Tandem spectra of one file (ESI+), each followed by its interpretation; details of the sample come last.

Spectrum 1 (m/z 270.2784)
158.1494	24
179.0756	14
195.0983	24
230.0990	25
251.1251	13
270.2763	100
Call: Ion formula probably C17H36NO+. Observed at 581 s.

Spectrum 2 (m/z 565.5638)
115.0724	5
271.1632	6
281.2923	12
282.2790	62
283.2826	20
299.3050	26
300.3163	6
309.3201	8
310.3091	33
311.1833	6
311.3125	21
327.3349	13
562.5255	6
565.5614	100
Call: [M+H]+ of C36H72N2O2; probably N-[2-(hexadecanoylamino)ethyl]octadecanamide, CCCCCCCCCCCCCCCCCC(=O)NCCNC(=O)CCCCCCCCCCCCCCC or a near isomer. Class: Fatty Acyls. A better scan would help confirm this. Observed at 585 s.
Candidates for C36H72N2O2 [M+H]+, with the chance of each: N-[2-(hexadecanoylamino)ethyl]octadecanamide, CCCCCCCCCCCCCCCCCC(=O)NCCNC(=O)CCCCCCCCCCCCCCC (74%); not listed (26%)
Peak formulas, by exact mass: 281.2923 C18H37N2+; 282.2790 C18H36NO+; 299.3050 C18H39N2O+; 310.3091 C20H40NO+; 327.3349 C20H43N2O+; 565.5614 C36H73N2O2+ precursor

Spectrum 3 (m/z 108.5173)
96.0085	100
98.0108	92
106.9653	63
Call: Reads as inorganic or metal-containing ion. A better scan would help confirm this. Observed at 598 s.

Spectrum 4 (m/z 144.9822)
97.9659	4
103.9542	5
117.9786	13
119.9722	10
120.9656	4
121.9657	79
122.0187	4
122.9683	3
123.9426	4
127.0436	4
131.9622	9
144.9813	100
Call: Reads as inorganic or metal-containing ion. Observed at 600 s.

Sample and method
Source: Homo sapiens
Mass spectrometer: maXis
Preparation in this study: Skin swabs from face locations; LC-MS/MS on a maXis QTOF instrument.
Sample: material: facial skin swab; time: day 14, 88 hours after use; treatment: Colgate facial cleanser
Study: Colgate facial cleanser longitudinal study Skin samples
